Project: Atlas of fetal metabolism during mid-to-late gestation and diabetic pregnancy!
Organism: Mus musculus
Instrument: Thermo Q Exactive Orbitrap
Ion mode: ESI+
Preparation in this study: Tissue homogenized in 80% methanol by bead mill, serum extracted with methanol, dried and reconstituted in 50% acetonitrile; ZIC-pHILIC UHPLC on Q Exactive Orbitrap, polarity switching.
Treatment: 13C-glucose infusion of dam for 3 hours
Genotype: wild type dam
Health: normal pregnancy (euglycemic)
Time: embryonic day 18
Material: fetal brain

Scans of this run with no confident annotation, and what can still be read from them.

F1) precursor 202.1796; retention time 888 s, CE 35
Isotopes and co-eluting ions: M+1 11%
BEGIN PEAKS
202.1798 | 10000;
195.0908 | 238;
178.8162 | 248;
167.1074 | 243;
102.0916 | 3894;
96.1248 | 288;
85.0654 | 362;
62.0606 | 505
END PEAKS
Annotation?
Likely 4-Hydroxy-1-(2-hydroxyethyl)-2,2,6,6-tetramethylpiperidine, CC1(C)CC(O)CC(C)(C)N1CCO (C11H23NO2, [M+H]+). Class: Piperidines. (p = 0.76).
Candidates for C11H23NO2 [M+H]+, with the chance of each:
4-Hydroxy-1-(2-hydroxyethyl)-2,2,6,6-tetramethylpiperidine, CC1(C)CC(O)CC(C)(C)N1CCO 76%
1-(2-hydroxyethyl)-2,2,5,6-tetramethylpiperidin-4-ol, CC1C(O)CC(C)(C)N(CCO)C1C 4%
1-(2-hydroxyethyl)-2,2,5,5-tetramethylpiperidin-4-ol, CC1(C)CN(CCO)C(C)(C)CC1O 4%
something else 16%

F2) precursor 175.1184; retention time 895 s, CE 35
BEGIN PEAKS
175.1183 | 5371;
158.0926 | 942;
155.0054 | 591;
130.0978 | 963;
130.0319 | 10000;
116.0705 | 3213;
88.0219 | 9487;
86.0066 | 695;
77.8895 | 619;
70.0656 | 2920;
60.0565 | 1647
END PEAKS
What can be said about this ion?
Likely Arginine, NC(N)=NCCCC(N)C(=O)O (C6H14N4O2, [M+H]+). Much of the strong signal is not assigned to this ion. The spectrum may be mixed.

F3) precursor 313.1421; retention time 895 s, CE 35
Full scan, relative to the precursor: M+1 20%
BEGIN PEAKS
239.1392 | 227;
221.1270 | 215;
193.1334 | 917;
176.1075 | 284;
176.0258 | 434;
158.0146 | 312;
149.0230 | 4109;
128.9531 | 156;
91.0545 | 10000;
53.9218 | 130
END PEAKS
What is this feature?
Likely Benzyl butyl phthalate, CCCCOC(=O)c1ccccc1C(=O)OCc1ccccc1 or a close isomer (C19H20O4, [M+H]+). (p = 0.86).
Candidates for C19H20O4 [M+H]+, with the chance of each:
Benzyl butyl phthalate, CCCCOC(=O)c1ccccc1C(=O)OCc1ccccc1 86%
something else 14%

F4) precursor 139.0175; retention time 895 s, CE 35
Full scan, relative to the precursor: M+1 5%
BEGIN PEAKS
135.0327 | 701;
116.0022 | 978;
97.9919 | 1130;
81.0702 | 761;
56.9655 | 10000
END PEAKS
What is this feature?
Likely calcium adduct ion: CaC4H7N2O+. This scan alone may not settle the call. (p = 0.77)

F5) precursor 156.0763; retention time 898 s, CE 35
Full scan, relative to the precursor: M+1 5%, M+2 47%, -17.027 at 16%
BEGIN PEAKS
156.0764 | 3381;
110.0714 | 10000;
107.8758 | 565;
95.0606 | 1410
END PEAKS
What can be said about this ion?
Neutral losses: CH2O2 to 110.0714. C6H10N3O2+; most likely C6H9N3O2 as [M+H]+. No structure assigned. (p = 0.77).
Candidates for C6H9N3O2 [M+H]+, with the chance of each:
histidine, NC(Cc1c[nH]cn1)C(=O)O 32%
3-Imidazolyl-alanine, NC(Cc1ncc[nH]1)C(=O)O 8%
Cc1ncc(N)n1CC(=O)O (in silico) 4%
something else 56%

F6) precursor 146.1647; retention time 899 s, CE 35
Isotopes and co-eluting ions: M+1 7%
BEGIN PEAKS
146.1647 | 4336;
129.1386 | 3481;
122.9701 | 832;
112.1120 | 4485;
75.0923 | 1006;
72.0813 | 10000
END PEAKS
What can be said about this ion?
Neutral losses: NH3 to 129.1386. Likely spermidine, NCCCCNCCCN or a close isomer (C7H19N3, [M+H]+). Class: Organonitrogen compounds. (p = 0.70).
Candidates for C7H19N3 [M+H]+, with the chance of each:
spermidine, NCCCCNCCCN 39%
something else 61%

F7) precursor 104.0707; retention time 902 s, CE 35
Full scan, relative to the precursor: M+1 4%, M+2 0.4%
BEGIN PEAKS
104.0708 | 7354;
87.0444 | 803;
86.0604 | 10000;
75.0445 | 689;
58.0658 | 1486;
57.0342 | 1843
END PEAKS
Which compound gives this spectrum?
Neutral losses: H2O to 86.0604, CH2O2 to 58.0658. Tentatively 3-aminoisobutanoic acid, CC(CN)C(=O)O (C4H9NO2, [M+H]+). (p = 0.62).
Candidates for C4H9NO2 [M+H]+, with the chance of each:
3-aminoisobutanoic acid, CC(CN)C(=O)O 62%
something else 38%

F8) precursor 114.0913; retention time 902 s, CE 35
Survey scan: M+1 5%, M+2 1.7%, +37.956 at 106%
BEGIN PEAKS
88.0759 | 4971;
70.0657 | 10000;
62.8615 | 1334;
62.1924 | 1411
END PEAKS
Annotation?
C6H12NO+; most likely C6H11NO as [M+H]+. No structure assigned. (p = 0.86).
Candidates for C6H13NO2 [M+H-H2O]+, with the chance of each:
4-(2-Hydroxyethyl)morpholine, OCCN1CCOCC1 16%
something else 84%

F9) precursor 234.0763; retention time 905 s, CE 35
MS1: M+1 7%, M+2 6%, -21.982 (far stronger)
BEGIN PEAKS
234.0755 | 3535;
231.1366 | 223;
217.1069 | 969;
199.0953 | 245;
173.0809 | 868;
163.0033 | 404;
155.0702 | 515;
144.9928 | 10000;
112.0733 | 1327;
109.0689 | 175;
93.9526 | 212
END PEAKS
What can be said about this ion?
Tentatively C[N+](C)(CCO)CCCS(=O)(=O)[O-] (C7H17NO4S, [M+Na]+). Class: Organic sulfonic acids and derivatives. (p = 0.59).
Candidates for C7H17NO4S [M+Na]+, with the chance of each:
C[N+](C)(CCO)CCCS(=O)(=O)[O-] 59%
something else 41%

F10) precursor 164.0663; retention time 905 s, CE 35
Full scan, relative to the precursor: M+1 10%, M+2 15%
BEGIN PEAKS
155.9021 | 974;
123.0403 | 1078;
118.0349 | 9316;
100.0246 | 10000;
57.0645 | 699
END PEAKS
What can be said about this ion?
Likely magnesium adduct ion: MgC6H10N3O+. (p = 0.87)

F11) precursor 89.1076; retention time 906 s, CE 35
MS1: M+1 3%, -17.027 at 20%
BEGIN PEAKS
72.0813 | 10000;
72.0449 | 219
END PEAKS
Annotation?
Neutral losses: NH3 to 72.0813. Likely Putrescine, NCCCCN (C4H12N2, [M+H]+). (p = 0.90).
Candidates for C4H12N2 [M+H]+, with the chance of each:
Putrescine, NCCCCN 90%
something else 10%

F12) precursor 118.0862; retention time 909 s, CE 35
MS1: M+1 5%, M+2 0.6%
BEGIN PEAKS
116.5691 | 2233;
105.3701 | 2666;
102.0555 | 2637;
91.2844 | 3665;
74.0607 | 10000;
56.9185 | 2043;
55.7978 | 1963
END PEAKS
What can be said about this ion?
Ion formula C5H12NO2+; adduct and structure open. (p = 0.96)

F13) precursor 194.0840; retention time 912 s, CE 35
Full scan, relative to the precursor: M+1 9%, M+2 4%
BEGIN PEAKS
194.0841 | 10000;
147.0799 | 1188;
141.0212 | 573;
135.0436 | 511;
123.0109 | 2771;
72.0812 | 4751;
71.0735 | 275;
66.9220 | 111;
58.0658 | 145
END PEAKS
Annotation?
Best ion formula, uncertain: C7H16NO3S+. (p = 0.77)

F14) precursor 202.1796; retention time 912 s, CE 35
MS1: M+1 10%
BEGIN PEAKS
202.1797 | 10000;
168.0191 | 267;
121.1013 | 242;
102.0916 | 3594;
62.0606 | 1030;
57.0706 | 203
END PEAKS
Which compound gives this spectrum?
Tentatively 4-Hydroxy-1-(2-hydroxyethyl)-2,2,6,6-tetramethylpiperidine, CC1(C)CC(O)CC(C)(C)N1CCO (C11H23NO2, [M+H]+). Class: Piperidines. (p = 0.65).
Candidates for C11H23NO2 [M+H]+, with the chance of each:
4-Hydroxy-1-(2-hydroxyethyl)-2,2,6,6-tetramethylpiperidine, CC1(C)CC(O)CC(C)(C)N1CCO 65%
something else 35%

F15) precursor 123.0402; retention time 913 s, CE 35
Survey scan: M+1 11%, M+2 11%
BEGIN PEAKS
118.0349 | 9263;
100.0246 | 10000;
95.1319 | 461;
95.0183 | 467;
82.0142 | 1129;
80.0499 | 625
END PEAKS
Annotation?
Likely magnesium adduct ion: MgC4H7N2O+. (p = 0.90)

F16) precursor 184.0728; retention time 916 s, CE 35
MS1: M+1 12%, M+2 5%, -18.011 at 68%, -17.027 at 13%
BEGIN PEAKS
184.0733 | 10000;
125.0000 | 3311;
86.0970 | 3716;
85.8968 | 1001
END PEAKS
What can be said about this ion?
Neutral losses: C3H9N to 125.0000, H3PO4 to 86.0970. Best ion formula, uncertain: C5H15NO4P+. (p = 0.89)

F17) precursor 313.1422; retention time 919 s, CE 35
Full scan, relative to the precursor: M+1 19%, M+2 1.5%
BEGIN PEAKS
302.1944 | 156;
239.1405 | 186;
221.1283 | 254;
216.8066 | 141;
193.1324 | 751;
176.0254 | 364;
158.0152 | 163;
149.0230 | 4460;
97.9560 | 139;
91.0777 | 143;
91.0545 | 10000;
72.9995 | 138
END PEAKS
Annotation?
Likely Benzyl butyl phthalate, CCCCOC(=O)c1ccccc1C(=O)OCc1ccccc1 or a close isomer (C19H20O4, [M+H]+). Class: Benzene and substituted derivatives. (p = 0.86).
Candidates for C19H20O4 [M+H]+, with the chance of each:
Benzyl butyl phthalate, CCCCOC(=O)c1ccccc1C(=O)OCc1ccccc1 86%
something else 14%

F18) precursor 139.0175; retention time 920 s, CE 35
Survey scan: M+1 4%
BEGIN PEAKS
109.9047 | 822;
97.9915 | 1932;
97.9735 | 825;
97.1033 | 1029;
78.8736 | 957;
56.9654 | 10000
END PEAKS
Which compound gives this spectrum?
Likely inorganic or metal-containing ion. (p = 0.65)

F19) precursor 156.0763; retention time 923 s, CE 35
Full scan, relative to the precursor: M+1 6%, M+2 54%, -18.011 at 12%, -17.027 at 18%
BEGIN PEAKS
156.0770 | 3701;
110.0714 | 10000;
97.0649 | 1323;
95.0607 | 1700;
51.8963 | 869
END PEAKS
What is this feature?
Neutral losses: CH2O2 to 110.0714. C6H10N3O2+; most likely C6H9N3O2 as [M+H]+. No structure assigned. Class: Carboxylic acids and derivatives. (p = 0.77).
Candidates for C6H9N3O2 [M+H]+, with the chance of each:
histidine, NC(Cc1c[nH]cn1)C(=O)O 38%
Cc1ncc(N)n1CC(=O)O (in silico) 5%
3-Imidazolyl-alanine, NC(Cc1ncc[nH]1)C(=O)O 4%
something else 53%

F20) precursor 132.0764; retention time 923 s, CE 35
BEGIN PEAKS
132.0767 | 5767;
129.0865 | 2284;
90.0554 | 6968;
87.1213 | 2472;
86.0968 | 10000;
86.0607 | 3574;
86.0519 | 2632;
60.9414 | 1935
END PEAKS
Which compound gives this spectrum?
Fragments with one fitting formula: 90.0554 C3H8NO2+, 86.0607 C4H8NO+. No formula scored well. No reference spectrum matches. The spectrum may be mixed.

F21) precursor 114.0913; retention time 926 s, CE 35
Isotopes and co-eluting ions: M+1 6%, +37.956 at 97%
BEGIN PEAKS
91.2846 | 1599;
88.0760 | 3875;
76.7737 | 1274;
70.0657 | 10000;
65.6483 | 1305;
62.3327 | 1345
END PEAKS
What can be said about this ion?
C6H12NO+; most likely C6H11NO as [M+H]+. No structure assigned. (p = 0.86).
Candidates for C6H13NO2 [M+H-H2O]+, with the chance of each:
4-(2-Hydroxyethyl)morpholine, OCCN1CCOCC1 16%
something else 84%

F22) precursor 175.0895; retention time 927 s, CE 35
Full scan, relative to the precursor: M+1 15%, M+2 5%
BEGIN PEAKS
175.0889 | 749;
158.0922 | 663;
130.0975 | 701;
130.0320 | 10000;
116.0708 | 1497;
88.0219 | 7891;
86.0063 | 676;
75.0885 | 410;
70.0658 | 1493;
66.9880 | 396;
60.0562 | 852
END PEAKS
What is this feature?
Neutral losses: C2H7N to 130.0320. Tentatively N,N-dimethylmorpholine-4-carbothioamide, CN(C)C(=S)N1CCOCC1 (C7H14N2OS, [M+H]+). (p = 0.57).
Candidates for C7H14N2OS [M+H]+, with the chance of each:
N,N-dimethylmorpholine-4-carbothioamide, CN(C)C(=S)N1CCOCC1 57%
something else 43%

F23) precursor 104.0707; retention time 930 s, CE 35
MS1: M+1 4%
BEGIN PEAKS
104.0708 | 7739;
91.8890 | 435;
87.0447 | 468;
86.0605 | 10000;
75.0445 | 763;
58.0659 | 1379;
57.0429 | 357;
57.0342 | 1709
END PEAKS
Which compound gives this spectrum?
Neutral losses: H2O to 86.0605, CH2O2 to 58.0659. Tentatively 3-aminoisobutanoic acid, CC(CN)C(=O)O (C4H9NO2, [M+H]+). (p = 0.62).
Candidates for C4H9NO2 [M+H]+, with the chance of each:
3-aminoisobutanoic acid, CC(CN)C(=O)O 62%
something else 38%

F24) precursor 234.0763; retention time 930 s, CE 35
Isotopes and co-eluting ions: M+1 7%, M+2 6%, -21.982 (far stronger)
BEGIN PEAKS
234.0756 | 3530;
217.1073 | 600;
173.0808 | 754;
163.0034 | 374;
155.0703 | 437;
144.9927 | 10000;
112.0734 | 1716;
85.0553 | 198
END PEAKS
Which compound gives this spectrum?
Tentatively C[N+](C)(CCO)CCCS(=O)(=O)[O-] (C7H17NO4S, [M+Na]+). Class: Organic sulfonic acids and derivatives. (p = 0.59).
Candidates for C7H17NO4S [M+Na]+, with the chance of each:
C[N+](C)(CCO)CCCS(=O)(=O)[O-] 59%
something else 41%

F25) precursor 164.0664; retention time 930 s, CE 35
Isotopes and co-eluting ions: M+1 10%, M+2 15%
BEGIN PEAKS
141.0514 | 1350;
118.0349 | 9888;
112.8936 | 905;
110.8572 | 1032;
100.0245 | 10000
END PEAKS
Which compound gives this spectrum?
Likely magnesium adduct ion: MgC6H10N3O+. (p = 0.87)

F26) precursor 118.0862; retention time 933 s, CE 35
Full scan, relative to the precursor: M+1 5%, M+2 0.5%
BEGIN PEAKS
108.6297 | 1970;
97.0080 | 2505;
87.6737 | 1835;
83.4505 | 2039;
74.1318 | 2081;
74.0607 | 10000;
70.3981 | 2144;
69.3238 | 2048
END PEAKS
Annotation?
Ion formula C5H12NO2+; adduct and structure open. This scan alone may not settle the call. Much of the strong signal is not assigned to this ion.

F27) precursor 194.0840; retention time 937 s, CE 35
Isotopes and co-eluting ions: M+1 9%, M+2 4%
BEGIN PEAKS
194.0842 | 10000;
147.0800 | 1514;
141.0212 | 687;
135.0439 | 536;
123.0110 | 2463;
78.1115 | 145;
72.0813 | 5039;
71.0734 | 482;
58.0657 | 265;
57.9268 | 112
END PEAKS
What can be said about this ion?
Best ion formula, uncertain: C7H16NO3S+. (p = 0.77)

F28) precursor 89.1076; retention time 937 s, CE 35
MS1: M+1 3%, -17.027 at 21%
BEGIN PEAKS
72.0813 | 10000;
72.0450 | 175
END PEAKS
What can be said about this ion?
Neutral losses: NH3 to 72.0813. Likely Putrescine, NCCCCN (C4H12N2, [M+H]+). Class: Organonitrogen compounds. (p = 0.90).
Candidates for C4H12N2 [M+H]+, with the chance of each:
Putrescine, NCCCCN 90%
something else 10%

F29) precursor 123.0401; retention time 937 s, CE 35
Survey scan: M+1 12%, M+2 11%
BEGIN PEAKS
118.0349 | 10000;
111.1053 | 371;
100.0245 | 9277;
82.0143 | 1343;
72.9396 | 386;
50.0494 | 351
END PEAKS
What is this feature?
Likely magnesium adduct ion: MgC4H7N2O+. (p = 0.89)
